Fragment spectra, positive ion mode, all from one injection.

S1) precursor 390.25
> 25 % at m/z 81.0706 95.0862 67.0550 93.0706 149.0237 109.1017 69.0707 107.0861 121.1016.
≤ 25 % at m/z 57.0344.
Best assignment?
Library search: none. No confident formula. Fragments with one fitting formula: 109.1017 C8H13+, 107.0861 C8H11+, 95.0862 C7H11+, 93.0706 C7H9+. tR 340 s.

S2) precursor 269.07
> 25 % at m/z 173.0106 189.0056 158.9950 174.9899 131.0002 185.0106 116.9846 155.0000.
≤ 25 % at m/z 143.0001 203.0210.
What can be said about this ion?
Likely metal adduct ion. tR 347 s.

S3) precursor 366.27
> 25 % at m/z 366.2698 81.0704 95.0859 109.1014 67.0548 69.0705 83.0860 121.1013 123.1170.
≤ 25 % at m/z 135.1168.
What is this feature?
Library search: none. No confident formula. Fragments with one fitting formula: 109.1014 C8H13+, 95.0859 C7H11+, 83.0860 C6H11+, 81.0704 C6H9+, 69.0705 C5H9+, 67.0548 C5H7+. tR 374 s.

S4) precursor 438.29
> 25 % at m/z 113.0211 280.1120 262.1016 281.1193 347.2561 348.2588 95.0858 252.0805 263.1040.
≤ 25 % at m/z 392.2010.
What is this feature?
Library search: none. No confident formula. Fragments with one fitting formula: 95.0858 C7H11+. tR 338 s.

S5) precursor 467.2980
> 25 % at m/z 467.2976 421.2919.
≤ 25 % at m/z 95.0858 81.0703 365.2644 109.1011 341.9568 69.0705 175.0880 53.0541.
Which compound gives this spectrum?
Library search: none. No confident formula. Fragments with one fitting formula: 109.1011 C8H13+, 95.0858 C7H11+, 81.0703 C6H9+, 69.0705 C5H9+. tR 341 s.

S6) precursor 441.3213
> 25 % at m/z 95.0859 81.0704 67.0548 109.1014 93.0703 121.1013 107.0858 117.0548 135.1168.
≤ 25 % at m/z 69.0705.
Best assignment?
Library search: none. No confident formula. Fragments with one fitting formula: 117.0548 C5H9O3+, 109.1014 C8H13+, 107.0858 C8H11+, 95.0859 C7H11+, 93.0703 C7H9+, 81.0704 C6H9+, 69.0705 C5H9+, 67.0548 C5H7+. tR 347 s.

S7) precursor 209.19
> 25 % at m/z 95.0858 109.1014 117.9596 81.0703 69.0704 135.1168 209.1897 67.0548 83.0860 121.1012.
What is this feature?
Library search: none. No confident formula. Fragments with one fitting formula: 109.1014 C8H13+, 95.0858 C7H11+, 83.0860 C6H11+, 81.0703 C6H9+, 69.0704 C5H9+, 67.0548 C5H7+. tR 337 s.

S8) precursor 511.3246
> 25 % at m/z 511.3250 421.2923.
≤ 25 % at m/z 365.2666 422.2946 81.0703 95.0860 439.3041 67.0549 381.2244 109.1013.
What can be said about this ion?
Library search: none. No confident formula. Fragments with one fitting formula: 109.1013 C8H13+, 95.0860 C7H11+, 81.0703 C6H9+. tR 327 s.

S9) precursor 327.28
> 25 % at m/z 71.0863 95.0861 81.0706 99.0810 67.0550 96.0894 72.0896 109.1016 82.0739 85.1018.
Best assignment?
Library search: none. No confident formula. Fragments with one fitting formula: 109.1016 C8H13+, 99.0810 C6H11O+, 95.0861 C7H11+, 85.1018 C6H13+, 81.0706 C6H9+. tR 334 s.

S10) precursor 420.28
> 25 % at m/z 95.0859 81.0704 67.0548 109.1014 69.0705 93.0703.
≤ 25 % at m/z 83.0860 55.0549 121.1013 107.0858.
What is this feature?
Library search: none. No confident formula. Fragments with one fitting formula: 109.1014 C8H13+, 107.0858 C8H11+, 95.0859 C7H11+, 93.0703 C7H9+, 83.0860 C6H11+, 81.0704 C6H9+, 69.0705 C5H9+, 67.0548 C5H7+. tR 377 s.

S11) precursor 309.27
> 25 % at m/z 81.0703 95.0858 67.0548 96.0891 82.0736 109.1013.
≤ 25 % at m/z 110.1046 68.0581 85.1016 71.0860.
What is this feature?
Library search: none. No confident formula. Fragments with one fitting formula: 109.1013 C8H13+, 95.0858 C7H11+, 85.1016 C6H13+, 81.0703 C6H9+, 71.0860 C5H11+, 67.0548 C5H7+. tR 339 s.

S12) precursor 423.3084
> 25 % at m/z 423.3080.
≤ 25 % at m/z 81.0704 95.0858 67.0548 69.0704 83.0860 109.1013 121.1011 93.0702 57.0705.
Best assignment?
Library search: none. No confident formula. Fragments with one fitting formula: 109.1013 C8H13+, 95.0858 C7H11+, 93.0702 C7H9+, 83.0860 C6H11+, 81.0704 C6H9+, 69.0704 C5H9+, 67.0548 C5H7+, 57.0705 C4H9+. tR 374 s.

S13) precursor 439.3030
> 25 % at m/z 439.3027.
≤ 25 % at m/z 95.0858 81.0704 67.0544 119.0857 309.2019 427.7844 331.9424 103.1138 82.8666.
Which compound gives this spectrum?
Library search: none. No confident formula. Fragments with one fitting formula: 119.0857 C9H11+, 95.0858 C7H11+, 81.0704 C6H9+, 67.0544 C5H7+. tR 319 s.

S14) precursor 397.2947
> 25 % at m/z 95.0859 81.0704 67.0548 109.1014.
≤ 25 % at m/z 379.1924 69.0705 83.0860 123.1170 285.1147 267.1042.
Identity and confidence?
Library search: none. No confident formula. Fragments with one fitting formula: 109.1014 C8H13+, 95.0859 C7H11+, 83.0860 C6H11+, 81.0704 C6H9+, 69.0705 C5H9+, 67.0548 C5H7+. tR 339 s.

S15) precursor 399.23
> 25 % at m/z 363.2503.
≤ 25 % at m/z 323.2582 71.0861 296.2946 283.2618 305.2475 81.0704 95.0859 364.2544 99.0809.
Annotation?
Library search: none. No confident formula. Fragments with one fitting formula: 99.0809 C6H11O+, 95.0859 C7H11+, 81.0704 C6H9+, 71.0861 C5H11+. tR 367 s.

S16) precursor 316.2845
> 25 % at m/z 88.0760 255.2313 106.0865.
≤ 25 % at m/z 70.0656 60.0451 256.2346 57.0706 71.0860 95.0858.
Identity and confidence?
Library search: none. No confident formula. Fragments with one fitting formula: 106.0865 C4H12NO2+, 88.0760 C4H10NO+, 70.0656 C4H8N+, 60.0451 C2H6NO+. Often a marker: 70.0656 (proline immonium); isomers are possible. tR 318 s.

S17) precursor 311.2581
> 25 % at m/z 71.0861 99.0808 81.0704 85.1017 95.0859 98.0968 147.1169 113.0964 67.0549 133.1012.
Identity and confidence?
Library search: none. No confident formula. Fragments with one fitting formula: 113.0964 C7H13O+, 99.0808 C6H11O+, 98.0968 C6H12N+, 95.0859 C7H11+, 85.1017 C6H13+, 81.0704 C6H9+, 71.0861 C5H11+, 67.0549 C5H7+. tR 352 s.

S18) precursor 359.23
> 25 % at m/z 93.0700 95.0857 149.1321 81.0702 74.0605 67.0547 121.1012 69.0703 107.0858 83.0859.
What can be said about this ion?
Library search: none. No confident formula. Fragments with one fitting formula: 107.0858 C8H11+, 95.0857 C7H11+, 93.0700 C7H9+, 83.0859 C6H11+, 81.0702 C6H9+, 74.0605 C3H8NO+, 69.0703 C5H9+, 67.0547 C5H7+. tR 368 s.

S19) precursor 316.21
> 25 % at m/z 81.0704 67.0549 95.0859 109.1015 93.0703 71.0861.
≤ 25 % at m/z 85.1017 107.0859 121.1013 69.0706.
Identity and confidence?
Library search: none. No confident formula. Fragments with one fitting formula: 109.1015 C8H13+, 107.0859 C8H11+, 95.0859 C7H11+, 93.0703 C7H9+, 85.1017 C6H13+, 81.0704 C6H9+, 71.0861 C5H11+, 67.0549 C5H7+. tR 362 s.

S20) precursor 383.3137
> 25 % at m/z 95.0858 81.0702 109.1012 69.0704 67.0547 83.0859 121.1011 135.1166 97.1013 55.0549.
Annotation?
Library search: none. No confident formula. Fragments with one fitting formula: 109.1012 C8H13+, 97.1013 C7H13+, 95.0858 C7H11+, 83.0859 C6H11+, 81.0702 C6H9+, 69.0704 C5H9+, 67.0547 C5H7+, 55.0549 C4H7+. tR 374 s.

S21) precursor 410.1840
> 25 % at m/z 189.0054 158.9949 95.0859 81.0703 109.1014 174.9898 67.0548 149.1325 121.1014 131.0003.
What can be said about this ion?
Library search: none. No confident formula. Fragments with one fitting formula: 149.1325 C11H17+, 109.1014 C8H13+, 95.0859 C7H11+, 81.0703 C6H9+, 67.0548 C5H7+. tR 351 s.

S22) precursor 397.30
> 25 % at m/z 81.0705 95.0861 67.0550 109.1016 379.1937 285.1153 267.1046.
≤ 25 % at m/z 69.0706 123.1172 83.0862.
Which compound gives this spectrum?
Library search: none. No confident formula. Fragments with one fitting formula: 109.1016 C8H13+, 95.0861 C7H11+, 83.0862 C6H11+, 81.0705 C6H9+. tR 335 s.

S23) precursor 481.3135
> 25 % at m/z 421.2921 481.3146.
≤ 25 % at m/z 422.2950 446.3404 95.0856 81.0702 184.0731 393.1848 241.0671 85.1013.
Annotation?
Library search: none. No confident formula. tR 341 s.

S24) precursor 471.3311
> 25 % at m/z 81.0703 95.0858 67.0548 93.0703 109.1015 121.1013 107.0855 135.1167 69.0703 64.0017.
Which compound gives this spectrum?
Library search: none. No confident formula. Fragments with one fitting formula: 109.1015 C8H13+, 107.0855 C8H11+, 95.0858 C7H11+, 93.0703 C7H9+, 81.0703 C6H9+, 69.0703 C5H9+, 67.0548 C5H7+. tR 328 s.

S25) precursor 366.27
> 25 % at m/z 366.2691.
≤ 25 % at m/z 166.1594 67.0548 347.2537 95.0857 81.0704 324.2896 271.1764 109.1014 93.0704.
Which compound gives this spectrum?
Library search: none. No confident formula. Fragments with one fitting formula: 166.1594 C11H20N+, 109.1014 C8H13+, 95.0857 C7H11+, 93.0704 C7H9+, 81.0704 C6H9+, 67.0548 C5H7+. tR 324 s.

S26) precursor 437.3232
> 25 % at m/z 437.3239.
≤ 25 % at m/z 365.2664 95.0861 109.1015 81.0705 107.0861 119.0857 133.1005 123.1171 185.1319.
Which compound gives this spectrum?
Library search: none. No confident formula. Fragments with one fitting formula: 119.0857 C9H11+, 109.1015 C8H13+, 107.0861 C8H11+, 95.0861 C7H11+, 81.0705 C6H9+. tR 369 s.

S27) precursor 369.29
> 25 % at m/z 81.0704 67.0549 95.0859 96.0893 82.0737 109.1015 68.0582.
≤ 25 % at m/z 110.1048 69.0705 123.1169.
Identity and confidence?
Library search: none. No confident formula. Fragments with one fitting formula: 109.1015 C8H13+, 95.0859 C7H11+, 81.0704 C6H9+, 69.0705 C5H9+, 67.0549 C5H7+. tR 365 s.

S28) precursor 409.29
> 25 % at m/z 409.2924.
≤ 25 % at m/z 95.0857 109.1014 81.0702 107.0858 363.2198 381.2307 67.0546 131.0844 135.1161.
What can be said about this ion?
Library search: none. No confident formula. Fragments with one fitting formula: 109.1014 C8H13+, 107.0858 C8H11+, 95.0857 C7H11+, 81.0702 C6H9+, 67.0546 C5H7+. tR 354 s.

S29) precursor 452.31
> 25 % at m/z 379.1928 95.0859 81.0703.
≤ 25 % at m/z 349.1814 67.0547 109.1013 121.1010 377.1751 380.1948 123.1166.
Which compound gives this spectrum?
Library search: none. No confident formula. Fragments with one fitting formula: 109.1013 C8H13+, 95.0859 C7H11+, 81.0703 C6H9+, 67.0547 C5H7+. tR 377 s.

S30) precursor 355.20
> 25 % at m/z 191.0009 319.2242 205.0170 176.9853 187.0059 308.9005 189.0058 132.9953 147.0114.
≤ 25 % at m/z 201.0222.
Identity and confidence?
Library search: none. No confident formula. tR 361 s.

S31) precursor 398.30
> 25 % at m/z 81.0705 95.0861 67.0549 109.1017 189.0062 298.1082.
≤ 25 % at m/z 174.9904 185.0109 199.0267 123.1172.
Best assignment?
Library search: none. No confident formula. Fragments with one fitting formula: 109.1017 C8H13+, 95.0861 C7H11+, 81.0705 C6H9+. tR 337 s.

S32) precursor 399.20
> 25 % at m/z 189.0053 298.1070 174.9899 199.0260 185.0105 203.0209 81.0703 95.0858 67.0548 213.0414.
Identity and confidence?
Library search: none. No confident formula. Fragments with one fitting formula: 95.0858 C7H11+, 81.0703 C6H9+, 67.0548 C5H7+. tR 338 s.

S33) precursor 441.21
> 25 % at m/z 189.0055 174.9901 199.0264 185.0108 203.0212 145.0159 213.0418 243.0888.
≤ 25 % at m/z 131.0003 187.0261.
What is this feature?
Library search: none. No confident formula. tR 364 s.

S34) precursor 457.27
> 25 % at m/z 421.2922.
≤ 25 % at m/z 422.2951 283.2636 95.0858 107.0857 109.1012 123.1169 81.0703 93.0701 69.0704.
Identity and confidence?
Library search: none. No confident formula. Fragments with one fitting formula: 109.1012 C8H13+, 107.0857 C8H11+, 95.0858 C7H11+, 81.0703 C6H9+. tR 376 s.

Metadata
Sample origin: Euphorbiaceae
MS platform: Q-Exactive Plus
Study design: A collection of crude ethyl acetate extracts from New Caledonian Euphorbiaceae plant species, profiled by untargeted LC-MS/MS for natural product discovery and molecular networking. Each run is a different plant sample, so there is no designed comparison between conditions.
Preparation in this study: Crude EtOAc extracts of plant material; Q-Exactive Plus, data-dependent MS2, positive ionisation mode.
Method: Q-Exactive Plus, ddMS2, positive mode
Extract: ethyl acetate
Setting: New Caledonia
Material: plant crude extract
Project: New Caledonian Euphorbiaceae part1
Keywords: euphorbiaceae, new-caledonia
Repository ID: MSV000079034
